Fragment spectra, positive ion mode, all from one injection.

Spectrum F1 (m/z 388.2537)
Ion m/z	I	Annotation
87.0435	1.000	C4H7O2+
89.0593	0.077	C4H9O2+
113.0590	0.118	C6H9O2+
131.0697	0.509	C6H11O3+
133.0856	0.111	C6H13O3+
175.0958	0.128	C8H15O4+
219.1216	0.174
352.1659	0.057
370.1355	0.101
370.1742	0.176
[M+NH4]+ of C16H34O9; a weak lead is Octaethylene glycol, OCCOCCOCCOCCOCCOCCOCCOCCO or something close to it. Class: Organooxygen compounds. Confidence 0.64. tR 2.7 min.
Chance of each structure for C16H34O9 [M+NH4]+: Octaethylene glycol, OCCOCCOCCOCCOCCOCCOCCOCCO, p=38%; something else, p=62%

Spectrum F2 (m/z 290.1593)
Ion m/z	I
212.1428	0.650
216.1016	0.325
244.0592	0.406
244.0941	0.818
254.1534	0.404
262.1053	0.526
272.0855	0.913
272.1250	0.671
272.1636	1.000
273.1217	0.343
Best ion formula, uncertain: C13H24NO6+. The call may need more than this one scan. tR 2.8 min.

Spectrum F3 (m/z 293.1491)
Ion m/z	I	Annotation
231.1119	0.010
243.1114	0.010
247.1133	0.014
247.1470	0.009
248.1271	0.009
261.1216	0.029	C14H17N2O3+ loss of CH4O
265.1187	0.010
275.1037	0.037
275.1377	0.293	C15H19N2O3+ loss of H2O
293.1482	1.000	precursor
Tentatively Epiderstatin, CC1CC(C)C(O)=NC1=CC(=O)CC1CC(=O)N=C(O)C1 (C15H20N2O4, [M+H]+). Confidence 0.56. tR 2.8 min.
Chance of each structure for C15H20N2O4 [M+H]+: Epiderstatin, CC1CC(C)C(O)=NC1=CC(=O)CC1CC(=O)N=C(O)C1, p=56%; CC1(C)CC(=N)C(=C(O)CC2CC(=O)NC(=O)C2)C(=O)C1, p=3%; something else, p=41%

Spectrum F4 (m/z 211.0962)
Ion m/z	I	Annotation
147.0800	0.312	C10H11O+ loss of CH2O2 + H2O
151.0745	0.458	C9H11O2+ loss of C2H4O2
155.0843	0.257
165.0905	0.471	C10H13O2+ loss of CH2O2
175.0745	0.318	C11H11O2+ loss of 2 H2O
183.0793	0.502
183.1160	0.400
193.0842	0.745	C11H13O3+ loss of H2O
193.0990	0.226
211.0935	1.000	precursor
Ion C11H15O4+, likely [M+H]+ of C11H14O4; structure open. Confidence 0.82. tR 2.9 min.

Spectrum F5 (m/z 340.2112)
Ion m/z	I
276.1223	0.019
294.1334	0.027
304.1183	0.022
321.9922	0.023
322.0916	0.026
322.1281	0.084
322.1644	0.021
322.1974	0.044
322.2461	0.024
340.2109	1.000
Probably not a sample metabolite as such: calcium adduct ion, CaC12H34N3O5+. Confidence 0.52. tR 2.9 min.

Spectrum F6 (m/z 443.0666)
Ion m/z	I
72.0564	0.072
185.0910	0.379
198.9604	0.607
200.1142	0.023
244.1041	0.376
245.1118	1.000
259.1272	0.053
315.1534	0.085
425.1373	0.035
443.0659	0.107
Candidate ion formulas, none certain: C18H20ClN2O7S+ (score 0.15, explains 85%). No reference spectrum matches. tR 2.9 min.

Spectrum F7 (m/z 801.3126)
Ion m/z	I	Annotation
109.0278	0.160	C6H5O2+
116.0699	0.284	C5H10NO2+
127.0383	0.116	C6H7O3+
134.0805	0.122	C5H12NO3+
138.0543	1.000	C7H8NO2+
168.0647	0.286	C8H10NO3+
186.0753	0.114	C8H12NO4+
212.0907	0.358	C10H14NO4+
242.1012	0.121	C11H16NO5+
246.0958	0.189	C10H16NO6+
Best ion formula, uncertain: C32H53N2O21+. Confidence 0.65. tR 2.9 min.

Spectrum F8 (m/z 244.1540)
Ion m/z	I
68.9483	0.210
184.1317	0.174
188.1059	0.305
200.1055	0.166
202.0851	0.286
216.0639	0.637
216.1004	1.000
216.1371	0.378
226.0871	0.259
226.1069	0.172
The ion is C12H22NO4+. This scan alone may not settle the call. tR 3.1 min.

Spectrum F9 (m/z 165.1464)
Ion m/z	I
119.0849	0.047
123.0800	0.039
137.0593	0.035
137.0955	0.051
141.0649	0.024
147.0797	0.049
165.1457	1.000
Best ion formula, uncertain: C11H18N+. The selected precursor is its M+1 isotope peak. tR 3.1 min.

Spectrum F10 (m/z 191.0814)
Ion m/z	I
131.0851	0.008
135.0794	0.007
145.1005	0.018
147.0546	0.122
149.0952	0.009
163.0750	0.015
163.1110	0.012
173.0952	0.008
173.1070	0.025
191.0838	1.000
Candidate ion formulas, none certain: C10H11N2O2+ (score 0.80, explains 56%). Under C10H11N2O2+: peaks explained: 147.0546 C8H7N2O+, 135.0794 C9H11O+. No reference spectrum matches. tR 3.1 min.

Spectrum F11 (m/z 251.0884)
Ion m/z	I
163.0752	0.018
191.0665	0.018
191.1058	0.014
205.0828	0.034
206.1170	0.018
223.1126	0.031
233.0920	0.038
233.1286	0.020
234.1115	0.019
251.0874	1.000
Best ion formula, uncertain: C11H16NaO5+. Another ion of the same compound would help confirm this. tR 3.2 min.

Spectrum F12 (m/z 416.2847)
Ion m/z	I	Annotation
89.0591	0.696	C4H9O2+
90.0624	0.042
107.0697	0.048	C4H11O3+
133.0853	1.000	C6H13O3+
134.0887	0.068
177.1114	0.304	C8H17O4+
283.1737	0.046	C12H27O7+ loss of C6H15NO2
327.1999	0.048	C14H31O8+ loss of C4H11NO
371.2259	0.182	C16H35O9+ loss of C2H7N
372.2297	0.047
Ion C18H42NO9+, likely [M+NH4]+ of C18H38O9; structure open. Class: Organooxygen compounds. Confidence 0.84. tR 3.2 min.
Chance of each structure for C18H38O9 [M+NH4]+: 3,6,9,12,15,18,21,24-octaoxahexacosan-1-ol, CCOCCOCCOCCOCCOCCOCCOCCOCCO, p=41%; something else, p=59%

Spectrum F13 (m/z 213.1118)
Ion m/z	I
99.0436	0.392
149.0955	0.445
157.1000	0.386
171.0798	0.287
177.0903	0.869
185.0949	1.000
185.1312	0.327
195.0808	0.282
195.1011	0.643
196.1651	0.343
Ion C11H17O4+, likely [M+H]+ of C11H16O4; structure open. tR 3.3 min.

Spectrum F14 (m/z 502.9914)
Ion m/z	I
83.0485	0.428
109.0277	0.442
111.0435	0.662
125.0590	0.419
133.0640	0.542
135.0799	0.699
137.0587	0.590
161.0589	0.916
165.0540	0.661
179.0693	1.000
By mass alone: 135.0799 C9H11O+, 125.0590 C7H9O2+, 111.0435 C6H7O2+, 109.0277 C6H5O2+, 83.0485 C5H7O+. No confident formula. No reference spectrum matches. tR 3.4 min.

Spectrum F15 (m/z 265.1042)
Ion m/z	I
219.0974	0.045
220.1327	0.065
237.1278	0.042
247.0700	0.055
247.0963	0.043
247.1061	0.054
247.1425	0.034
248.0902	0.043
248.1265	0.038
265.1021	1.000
Best ion formula, uncertain: C12H18NaO5+. The call may need more than this one scan. tR 3.4 min.

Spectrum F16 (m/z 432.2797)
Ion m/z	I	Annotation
87.0436	0.045	C4H7O2+
89.0591	0.783	C4H9O2+ (piece *CCOCCO)
107.0696	0.059	C4H11O3+ (piece *OCCOCCO)
130.0856	0.020
131.0698	0.027
133.0853	1.000	C6H13O3+ (piece *CCOCCOCCO)
177.1115	0.244	C8H17O4+ (piece *CCOCCOCCOCCO)
221.1375	0.026
371.2268	0.020
415.2524	0.046	C18H39O10+ loss of NH3
Likely Nonaethylene glycol, OCCOCCOCCOCCOCCOCCOCCOCCOCCO (C18H38O10, [M+NH4]+). Class: Organooxygen compounds. Confidence 0.88. tR 3.4 min.
Chance of each structure for C18H38O10 [M+NH4]+: Nonaethylene glycol, OCCOCCOCCOCCOCCOCCOCCOCCOCCO, p=88%; something else, p=12%

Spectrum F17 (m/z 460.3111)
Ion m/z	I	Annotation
87.0435	0.035
89.0591	0.728	C4H9O2+
107.0697	0.054	C4H11O3+
131.0698	0.030
133.0853	1.000	C6H13O3+
134.0888	0.029
177.1113	0.289	C8H17O4+
221.1367	0.037
415.2521	0.075	C18H39O10+ loss of C2H7N
443.1317	0.040
Tentatively PEG-10EO, CCOCCOCCOCCOCCOCCOCCOCCOCCOCCO (C20H42O10, [M+NH4]+). Confidence 0.54. tR 3.5 min.
Chance of each structure for C20H42O10 [M+NH4]+: PEG-10EO, CCOCCOCCOCCOCCOCCOCCOCCOCCOCCO, p=54%; something else, p=46%

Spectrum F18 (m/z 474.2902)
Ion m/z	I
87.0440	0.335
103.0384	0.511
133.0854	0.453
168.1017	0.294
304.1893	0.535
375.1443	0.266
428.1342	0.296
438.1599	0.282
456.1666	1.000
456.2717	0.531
The ion is C20H44NO11+. This scan alone may not settle the call. tR 3.5 min.

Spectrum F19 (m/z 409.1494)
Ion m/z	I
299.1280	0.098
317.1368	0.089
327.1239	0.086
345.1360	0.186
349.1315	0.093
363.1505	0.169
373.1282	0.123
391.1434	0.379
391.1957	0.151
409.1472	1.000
Best ion formula, uncertain: C20H25O9+. tR 3.6 min.

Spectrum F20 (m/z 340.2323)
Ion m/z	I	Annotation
87.0435	1.000	C4H7O2+
89.0591	0.046	C4H9O2+
131.0697	0.153	C6H11O3+
157.0853	0.070	C8H13O3+ loss of C7H21NO4
175.0958	0.543	C8H15O4+ loss of C7H19NO3
176.0991	0.042
263.1479	0.092	C12H23O6+ loss of C3H11NO
308.2057	0.284	C14H30NO6+ loss of CH4O
322.1271	0.040
340.2332	0.856	precursor
Best ion formula, uncertain: C15H34NO7+. This scan alone may not settle the call. Confidence 0.74. tR 3.6 min.

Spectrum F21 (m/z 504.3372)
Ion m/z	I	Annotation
87.0435	0.064	C4H7O2+
89.0591	0.804	C4H9O2+
107.0699	0.059	C4H11O3+
130.0856	0.027
131.0697	0.054	C6H11O3+
133.0853	1.000	C6H13O3+
177.1115	0.283	C8H17O4+
221.1374	0.031
459.2744	0.042
486.1732	0.051
Tentatively CCOCCOCCOCCOCCOCCOCCOCCOCCOCCOCCO (C22H46O11, [M+NH4]+). Class: Organooxygen compounds. Confidence 0.63. tR 3.7 min.
Chance of each structure for C22H46O11 [M+NH4]+: CCOCCOCCOCCOCCOCCOCCOCCOCCOCCOCCO, p=63%; OCCOCCOCCOCCOCCCCOCCOCCOCCOCCOCCO, p=3%; something else, p=34%

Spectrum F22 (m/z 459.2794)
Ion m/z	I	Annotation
87.0436	0.064	C4H7O2+
89.0592	1.000	C4H9O2+
107.0695	0.090	C4H11O3+
131.0696	0.041	C6H11O3+
133.0854	0.854	C6H13O3+
177.1117	0.140	C8H17O4+
349.1410	0.030
395.1462	0.032
413.1631	0.036
441.1567	0.089
Tentatively decaethylene glycol, OCCOCCOCCOCCOCCOCCOCCOCCOCCOCCO (C20H42O11, [M+H]+). Class: Organooxygen compounds. Confidence 0.68. tR 3.7 min.
Chance of each structure for C20H42O11 [M+H]+: decaethylene glycol, OCCOCCOCCOCCOCCOCCOCCOCCOCCOCCO, p=68%; something else, p=32%

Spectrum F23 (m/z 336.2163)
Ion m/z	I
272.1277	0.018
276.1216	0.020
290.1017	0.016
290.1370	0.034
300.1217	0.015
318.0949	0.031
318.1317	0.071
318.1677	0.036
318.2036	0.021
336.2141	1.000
Probably not a sample metabolite as such: calcium adduct ion, CaC13H34N3O4+. Confidence 0.58. tR 3.7 min.

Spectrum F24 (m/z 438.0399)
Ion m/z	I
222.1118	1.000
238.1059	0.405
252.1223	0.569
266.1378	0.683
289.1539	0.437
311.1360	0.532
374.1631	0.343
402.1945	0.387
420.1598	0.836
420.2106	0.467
No confident formula. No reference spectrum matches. tR 3.7 min.

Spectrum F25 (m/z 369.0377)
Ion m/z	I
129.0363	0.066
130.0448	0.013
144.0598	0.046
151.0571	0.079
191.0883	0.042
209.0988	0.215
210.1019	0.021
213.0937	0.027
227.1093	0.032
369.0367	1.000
Candidate ion formulas, none certain: C16H18O4PS2+ (score 0.35, explains 80%); C17H18ClO3S2+ (score 0.25, explains 80%). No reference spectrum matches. tR 3.8 min.

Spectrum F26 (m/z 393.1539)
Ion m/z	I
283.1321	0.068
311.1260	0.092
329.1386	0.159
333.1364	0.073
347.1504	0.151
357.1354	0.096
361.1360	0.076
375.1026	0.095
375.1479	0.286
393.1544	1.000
Ion C20H25O8+, likely [M+H]+ of C20H24O8; structure open. tR 3.8 min.

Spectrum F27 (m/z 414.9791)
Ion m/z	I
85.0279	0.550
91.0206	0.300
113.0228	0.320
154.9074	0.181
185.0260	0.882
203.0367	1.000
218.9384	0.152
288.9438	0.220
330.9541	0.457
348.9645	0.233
By mass alone: 113.0228 C5H5O3+, 85.0279 C4H5O2+. Candidate ion formulas, none certain: C17H13Cl2O6S+ (score 0.09, explains 92%). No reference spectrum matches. tR 3.8 min.

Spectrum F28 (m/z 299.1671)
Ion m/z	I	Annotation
95.0848	0.050	C7H11+
123.1163	0.079	C9H15+ loss of C7H12O3S
131.0155	0.060	C5H7O2S+ loss of C11H20O
143.0154	0.067	C6H7O2S+ loss of C10H20O
163.0748	0.053	C10H11O2+ loss of C6H16OS
173.1316	0.124	C13H17+ loss of C3H10O3S
233.1528	0.051	C15H21O2+ loss of CH6OS
253.1221	0.064
271.1335	0.048
299.1664	1.000	precursor
Best ion formula, uncertain: C16H27O3S+. Confidence 0.75. tR 3.8 min.

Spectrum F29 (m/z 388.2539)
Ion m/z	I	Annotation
87.0435	0.583	C4H7O2+
89.0591	0.062	C4H9O2+
113.0586	0.047	C6H9O2+
131.0697	0.244	C6H11O3+
133.0850	0.036	C6H13O3+
175.0958	0.060	C8H15O4+
219.1221	0.075
370.1302	0.032
370.1671	0.026
388.2511	1.000	precursor
[M+NH4]+ of C16H34O9; a weak lead is Octaethylene glycol, OCCOCCOCCOCCOCCOCCOCCOCCO or something close to it. Confidence 0.65. tR 3.9 min.
Chance of each structure for C16H34O9 [M+NH4]+: Octaethylene glycol, OCCOCCOCCOCCOCCOCCOCCOCCO, p=32%; something else, p=68%

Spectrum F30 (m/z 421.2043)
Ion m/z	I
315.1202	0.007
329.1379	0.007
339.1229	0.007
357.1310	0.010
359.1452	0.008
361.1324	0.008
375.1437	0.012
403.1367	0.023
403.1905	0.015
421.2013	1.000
Likely metal adduct ion. Confidence 0.61. tR 3.9 min.

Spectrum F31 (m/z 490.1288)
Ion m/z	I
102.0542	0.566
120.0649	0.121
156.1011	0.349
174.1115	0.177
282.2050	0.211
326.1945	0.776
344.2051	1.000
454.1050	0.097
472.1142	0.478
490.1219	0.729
By mass alone: 174.1115 C8H16NO3+, 156.1011 C8H14NO2+, 120.0649 C4H10NO3+, 102.0542 C4H8NO2+. No confident formula. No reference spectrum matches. tR 3.9 min.

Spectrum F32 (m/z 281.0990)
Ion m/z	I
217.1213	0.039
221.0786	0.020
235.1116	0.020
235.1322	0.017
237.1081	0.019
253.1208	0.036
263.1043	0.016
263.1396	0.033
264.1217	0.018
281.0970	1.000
Best ion formula, uncertain: C12H18NaO6+. Another ion of the same compound would help confirm this. tR 4.0 min.

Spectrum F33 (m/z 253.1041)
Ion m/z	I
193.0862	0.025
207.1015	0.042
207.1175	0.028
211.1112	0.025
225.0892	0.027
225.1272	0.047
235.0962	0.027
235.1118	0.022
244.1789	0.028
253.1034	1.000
Best ion formula, uncertain: C11H18NaO5+. Another ion of the same compound would help confirm this. tR 4.0 min.

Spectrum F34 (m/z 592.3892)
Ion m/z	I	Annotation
87.0435	0.111	C4H7O2+
89.0591	0.929	C4H9O2+
90.0624	0.035
107.0695	0.073	C4H11O3+
130.0854	0.030
131.0697	0.049	C6H11O3+
133.0853	1.000	C6H13O3+
134.0888	0.059
175.0959	0.025
177.1113	0.235	C8H17O4+
Ion C26H58NO13+, likely [M+NH4]+ of C26H54O13; structure open. Confidence 0.77. tR 4.0 min.
Chance of each structure for C26H54O13 [M+NH4]+: CCOCCOCCOCCOCCOCCOCCOCCOCCOCCOCCOCCOCCO, p=43%; OCCOCCOCCOCCOCCOCCCCOCCOCCOCCOCCOCCOCCO, p=5%; something else, p=52%

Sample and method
Source given for the study: environmental samples
Acquired on: LTQ Orbitrap Elite
Latitude and longitude as deposited: 32.87 N, 117.26 W
Extract: PPL solid-phase extraction
Method: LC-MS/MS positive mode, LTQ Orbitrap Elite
Material: seawater or river water
Setting: pier ocean water
Dataset: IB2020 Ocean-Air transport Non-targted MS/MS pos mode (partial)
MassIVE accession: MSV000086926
